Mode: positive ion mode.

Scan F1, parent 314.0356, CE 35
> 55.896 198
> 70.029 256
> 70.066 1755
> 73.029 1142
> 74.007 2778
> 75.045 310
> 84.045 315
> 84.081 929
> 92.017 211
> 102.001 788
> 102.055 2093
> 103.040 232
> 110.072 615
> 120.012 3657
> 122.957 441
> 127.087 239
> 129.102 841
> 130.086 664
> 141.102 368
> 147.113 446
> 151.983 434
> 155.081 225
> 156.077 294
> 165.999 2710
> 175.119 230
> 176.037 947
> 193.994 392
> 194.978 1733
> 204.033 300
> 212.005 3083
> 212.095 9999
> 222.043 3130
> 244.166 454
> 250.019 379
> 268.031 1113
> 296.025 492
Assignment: Losses from the precursor: CH2O2 to 268.031. Fragments with one fitting formula: 110.072 C5H8N3+, 102.055 C4H8NO2+, 84.081 C5H10N+, 73.029 C3H5O2+, 70.066 C4H8N+. Eluted at 9.8 min.

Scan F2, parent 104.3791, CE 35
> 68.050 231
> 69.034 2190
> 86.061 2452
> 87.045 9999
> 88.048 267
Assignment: Unassigned. The spectrum may be mixed. Eluted at 9.8 min.

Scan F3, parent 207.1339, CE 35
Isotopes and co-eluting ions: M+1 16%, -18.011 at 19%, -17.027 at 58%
> 57.900 1395
> 70.066 2519 (C4H8N+)
> 81.951 1384
> 84.045 2412 (C4H6NO+)
> 86.061 2148 (C4H8NO+)
> 87.045 8066 (C4H7O2+)
> 90.033 1511
> 95.997 1593
> 104.071 9999 (C4H10NO2+)
> 110.072 3645
> 149.032 1544
> 178.988 1659
> 204.979 4438
Assignment: Tentative composition C8H19N2O4+. Eluted at 9.8 min.

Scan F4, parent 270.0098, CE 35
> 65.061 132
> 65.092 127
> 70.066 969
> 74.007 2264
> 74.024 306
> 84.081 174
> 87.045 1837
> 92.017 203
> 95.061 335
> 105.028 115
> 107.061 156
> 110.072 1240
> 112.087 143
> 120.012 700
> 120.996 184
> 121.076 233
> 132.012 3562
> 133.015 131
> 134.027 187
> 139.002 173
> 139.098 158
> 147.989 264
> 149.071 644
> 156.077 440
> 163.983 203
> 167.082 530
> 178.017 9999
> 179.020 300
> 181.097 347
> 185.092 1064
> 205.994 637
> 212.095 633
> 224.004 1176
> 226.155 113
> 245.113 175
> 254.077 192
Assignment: Losses from the precursor: CH2O2 to 224.004. Ranked ion formulas (unconfirmed): C7H12NO6S2+, score 0.44; C10H9ClN3O2S+, score 0.39. Eluted at 9.8 min.

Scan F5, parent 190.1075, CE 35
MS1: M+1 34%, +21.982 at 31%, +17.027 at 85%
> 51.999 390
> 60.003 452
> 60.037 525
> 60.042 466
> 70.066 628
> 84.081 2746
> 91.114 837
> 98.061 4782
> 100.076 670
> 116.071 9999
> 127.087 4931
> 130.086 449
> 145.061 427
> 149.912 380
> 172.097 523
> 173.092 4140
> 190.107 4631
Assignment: Fragments with one fitting formula: 127.087 C6H11N2O+, 116.071 C5H10NO2+, 100.076 C5H10NO+, 98.061 C5H8NO+, 84.081 C5H10N+. Eluted at 9.9 min.

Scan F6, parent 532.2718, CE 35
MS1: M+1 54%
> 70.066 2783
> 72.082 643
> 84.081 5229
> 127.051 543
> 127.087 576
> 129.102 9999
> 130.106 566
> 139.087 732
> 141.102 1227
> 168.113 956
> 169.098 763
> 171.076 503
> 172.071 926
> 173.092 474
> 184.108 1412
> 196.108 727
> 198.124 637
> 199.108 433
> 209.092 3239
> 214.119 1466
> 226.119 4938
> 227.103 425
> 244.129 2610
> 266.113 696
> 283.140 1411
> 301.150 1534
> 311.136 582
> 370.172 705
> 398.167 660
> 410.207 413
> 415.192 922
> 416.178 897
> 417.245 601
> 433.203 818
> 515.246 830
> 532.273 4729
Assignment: Fragments with one fitting formula: 171.076 C7H11N2O3+, 169.098 C8H13N2O2+, 168.113 C8H14N3O+, 141.102 C7H13N2O+, 139.087 C7H11N2O+, 129.102 C6H13N2O+, 127.087 C6H11N2O+, 127.051 C5H7N2O2+, 84.081 C5H10N+, 70.066 C4H8N+. Eluted at 9.9 min.

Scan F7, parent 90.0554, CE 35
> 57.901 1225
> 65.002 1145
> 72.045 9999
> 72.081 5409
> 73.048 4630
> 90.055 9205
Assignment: The ion is C3H8NO2+. Eluted at 9.9 min.

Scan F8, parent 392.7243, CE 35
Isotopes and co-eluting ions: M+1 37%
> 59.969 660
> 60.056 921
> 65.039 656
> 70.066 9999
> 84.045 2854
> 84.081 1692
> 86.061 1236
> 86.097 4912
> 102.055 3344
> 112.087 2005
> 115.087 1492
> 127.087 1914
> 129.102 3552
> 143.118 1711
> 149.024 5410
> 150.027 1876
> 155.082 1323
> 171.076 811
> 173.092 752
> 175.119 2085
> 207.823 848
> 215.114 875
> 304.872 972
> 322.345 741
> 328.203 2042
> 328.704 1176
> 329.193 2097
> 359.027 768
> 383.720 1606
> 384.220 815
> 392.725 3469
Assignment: Fragments with one fitting formula: 173.092 C7H13N2O3+, 155.082 C7H11N2O2+, 143.118 C7H15N2O+, 129.102 C6H13N2O+, 127.087 C6H11N2O+, 115.087 C5H11N2O+, 112.087 C5H10N3+, 102.055 C4H8NO2+, 86.097 C5H12N+, 86.061 C4H8NO+, 84.081 C5H10N+, 84.045 C4H6NO+, 70.066 C4H8N+, 65.039 C5H5+. Eluted at 10.0 min.

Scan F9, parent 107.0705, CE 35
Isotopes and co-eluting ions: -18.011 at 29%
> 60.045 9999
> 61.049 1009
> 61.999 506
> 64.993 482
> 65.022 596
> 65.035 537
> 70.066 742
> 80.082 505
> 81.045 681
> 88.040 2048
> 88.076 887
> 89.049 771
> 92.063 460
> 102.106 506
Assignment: Tentative composition C4H11O3+. Possibly formed in the source. Some main peaks are unassigned, so the spectrum may be mixed. Eluted at 10.2 min.

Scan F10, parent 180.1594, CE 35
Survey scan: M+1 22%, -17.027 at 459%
> 59.988 2230
> 70.066 8910 (C4H8N+)
> 84.081 3169 (C5H10N+ (C3H12O3 lost))
> 89.060 9999 (C4H9O2+ (C4H13NO lost))
> 97.925 2317
> 107.071 9189 (C4H11O3+ (C4H11N lost))
> 110.071 3322
> 117.085 3152
> 129.102 2334
> 149.015 2241
> 149.023 3567
> 163.039 4360
> 163.133 3669 (C8H19O3+ (NH3 lost))
> 164.093 7021
Assignment: Tentative composition C8H22NO3+. Eluted at 10.2 min.

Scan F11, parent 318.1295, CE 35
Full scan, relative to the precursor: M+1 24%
> 70.066 4978 (C4H8N+)
> 76.040 856 (C2H6NO2+)
> 84.045 2314 (C4H6NO+)
> 84.081 4240 (C5H10N+)
> 86.061 7885 (C4H8NO+)
> 99.096 760
> 102.055 777 (C4H8NO2+)
> 110.072 1639 (C5H8N3+)
> 116.071 1120 (C5H10NO2+)
> 127.087 3610 (C6H11N2O+)
> 128.071 1008 (C6H10NO2+)
> 129.102 3066 (C6H13N2O+)
> 130.086 755 (C6H12NO2+)
> 132.066 1054 (C5H10NO3+)
> 143.082 945 (C6H11N2O2+)
> 145.097 863 (C6H13N2O2+)
> 147.076 764 (C5H11N2O3+)
> 148.060 1000 (C5H10NO4+)
> 155.082 1161 (C7H11N2O2+)
> 156.077 1390 (C6H10N3O2+)
> 159.076 839 (C6H11N2O3+)
> 175.119 1876
> 187.071 851 (C7H11N2O4+)
> 189.087 3171 (C7H13N2O4+)
> 190.098 1299 (C10H12N3O+)
> 191.067 790 (C6H11N2O5+)
> 197.092 5864 (C9H13N2O3+)
> 205.825 1173
> 213.070 779
> 225.087 9999 (C10H13N2O4+ (C2H7NO3 lost))
> 236.140 811
> 238.119 881 (C11H16N3O3+ (CH4O4 lost))
> 259.074 1676
> 273.175 887
> 304.865 1100
> 304.881 930
Assignment: Tentative composition C12H20N3O7+. This spectrum alone may not be enough to confirm it. Eluted at 10.2 min.
Possible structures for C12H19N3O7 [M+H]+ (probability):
- O=C(O)CCC(NC(=O)CNC(=O)C1CC(O)CN1)C(=O)O (in silico) 0.12
- none of these 0.88

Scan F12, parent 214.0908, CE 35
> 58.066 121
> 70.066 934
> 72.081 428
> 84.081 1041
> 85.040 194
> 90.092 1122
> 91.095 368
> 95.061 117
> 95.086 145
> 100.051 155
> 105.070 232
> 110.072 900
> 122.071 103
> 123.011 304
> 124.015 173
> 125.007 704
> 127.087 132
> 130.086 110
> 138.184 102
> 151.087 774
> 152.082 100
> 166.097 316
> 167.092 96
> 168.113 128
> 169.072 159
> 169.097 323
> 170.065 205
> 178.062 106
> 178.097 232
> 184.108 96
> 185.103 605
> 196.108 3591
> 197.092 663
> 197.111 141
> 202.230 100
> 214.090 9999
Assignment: Fragments with one fitting formula: 105.070 C8H9+, 90.092 C4H12NO+, 85.040 C3H5N2O+, 84.081 C5H10N+, 72.081 C4H10N+, 70.066 C4H8N+. The spectrum may be mixed. Eluted at 10.2 min.

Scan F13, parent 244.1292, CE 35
> 70.066 9999 (C4H8N+)
> 84.045 487 (C4H6NO+)
> 84.081 8276 (C5H10N+)
> 85.085 237
> 88.040 235
> 96.081 218
> 98.024 281
> 101.108 1071 (C5H13N2+)
> 111.092 249
> 112.051 217
> 112.076 318
> 113.035 334
> 116.071 832 (C5H10NO2+)
> 124.076 499 (C7H10NO+)
> 129.102 4165 (C6H13N2O+)
> 130.050 245
> 130.086 2032 (C6H12NO2+)
> 139.087 2993 (C7H11N2O+)
> 147.113 4062 (C6H15N2O2+ (C4H3NO2 lost))
> 167.082 3369 (C8H11N2O2+ (C2H7NO2 lost))
> 181.097 428 (C9H13N2O2+ (CH5NO2 lost))
> 181.134 268
> 184.073 319
> 199.071 240
> 205.766 220
> 209.056 274
> 209.092 9198 (C10H13N2O3+ (H2O + NH3 lost))
> 209.128 737
> 210.096 377
> 226.119 337
> 226.155 1263
> 227.067 206
> 227.103 6782 (C10H15N2O4+ (NH3 lost))
> 227.138 823
> 228.106 290
> 244.129 5766 (C10H18N3O4+ (precursor))
Assignment: Tentative composition C10H18N3O4+. The spectrum may be mixed. Eluted at 10.3 min.

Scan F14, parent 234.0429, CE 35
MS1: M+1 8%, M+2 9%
> 60.045 4577 (C2H6NO+)
> 70.066 3156 (C4H8N+)
> 76.040 1606 (C2H6NO2+)
> 84.045 2423 (C4H6NO+)
> 84.081 1058 (C5H10N+)
> 86.006 2402 (C3H4NS+)
> 88.040 1269 (C3H6NO2+)
> 100.022 752 (C4H6NS+)
> 102.055 1731 (C4H8NO2+)
> 106.050 1815 (C3H8NO3+)
> 114.055 461 (C5H8NO2+)
> 115.087 1265
> 116.071 865 (C5H10NO2+)
> 126.055 550 (C6H8NO2+)
> 130.050 2649 (C5H8NO3+)
> 132.012 5205 (C4H6NO2S+)
> 143.027 2768
> 144.993 1277
> 146.027 7724 (C5H8NO2S+ (C3H4O3 lost))
> 148.061 7387 (C5H10NO4+ (C3H2OS lost))
> 157.061 413
> 170.045 783 (C7H8NO4+ (CH4OS lost))
> 171.022 560
> 171.076 649
> 172.097 479
> 175.119 502
> 189.033 9999
> 189.087 511
> 192.033 5205 (C6H10NO4S+ (C2H2O lost))
> 197.093 1169
> 198.076 510
> 199.071 531
> 199.080 381
> 215.114 541
> 216.087 781
> 217.082 1959
Assignment: Tentative composition C8H12NO5S+. This spectrum alone may not be enough to confirm it. Eluted at 10.4 min.
Possible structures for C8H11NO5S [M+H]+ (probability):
- 3-acetyl-2-methyl-1,3-thiazolidine-2,4-dicarboxylic acid, CC(=O)N1C(C(=O)O)CSC1(C)C(=O)O 0.36
- COC(=O)C1CSC(C(=O)O)N1C(C)=O 0.03
- none of these 0.61

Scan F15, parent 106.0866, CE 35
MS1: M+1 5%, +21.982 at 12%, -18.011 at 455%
> 58.066 643 (C3H8N+ (CH4O2 lost))
> 60.045 2956 (C2H6NO+ (C2H6O lost))
> 64.917 209
> 65.066 280
> 67.900 219
> 70.066 6225 (C4H8N+ (2 H2O lost))
> 79.055 657
> 88.040 514
> 88.048 485
> 88.076 9999 (C4H10NO+ (H2O lost))
> 95.050 386
> 103.055 680
> 106.087 9232 (C4H12NO2+ (precursor))
Assignment: [M+H]+ of C4H11NO2, probably Diethanolamine, OCCNCCO. Eluted at 10.5 min.
Possible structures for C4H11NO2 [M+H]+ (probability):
- Diethanolamine, OCCNCCO 0.90
- none of these 0.10

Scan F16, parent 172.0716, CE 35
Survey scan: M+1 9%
> 53.980 256
> 55.055 240
> 55.950 210
> 58.068 319
> 64.915 239
> 68.880 229
> 70.066 4791 (C4H8N+)
> 71.069 304
> 72.045 1297 (C3H6NO+)
> 82.029 429 (C4H4NO+ (C2H6N2O2 lost))
> 83.086 560
> 84.045 282 (C4H6NO+ (C2H4N2O2 lost))
> 84.081 1722 (C5H10N+ (CN2O3 lost))
> 89.072 2358 (C3H9N2O+ (C3HNO2 lost))
> 98.985 1700
> 100.040 1114 (C4H6NO2+ (C2H4N2O lost))
> 110.072 587 (C5H8N3+ (CH2O3 lost))
> 119.077 247
> 125.108 6972
> 126.092 532
> 126.111 1204
> 127.050 373 (C5H7N2O2+ (CH3NO lost))
> 128.034 2824 (C5H6NO3+ (CH4N2 lost))
> 129.103 632
> 130.086 451
> 141.123 264
> 142.086 384
> 145.061 1155 (C5H9N2O3+ (HCN lost))
> 147.113 516
> 154.086 577
> 155.045 3536 (C6H7N2O3+ (NH3 lost))
> 172.072 9999 (C6H10N3O3+ (precursor))
Assignment: Tentative composition C6H10N3O3+. Eluted at 10.5 min.

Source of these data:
Species: Bacteroides thetaiotaomicron
Instrument: Thermo Q-Exactive HF
Preparation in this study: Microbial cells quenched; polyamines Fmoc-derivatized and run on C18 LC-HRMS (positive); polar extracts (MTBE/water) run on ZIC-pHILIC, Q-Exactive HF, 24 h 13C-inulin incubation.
Time: 24 h
Material: microbial cells
Method: HILIC-HRMS
Strain: ATCC 29148
Treatment: 13C-labelled inulin tracer
Study: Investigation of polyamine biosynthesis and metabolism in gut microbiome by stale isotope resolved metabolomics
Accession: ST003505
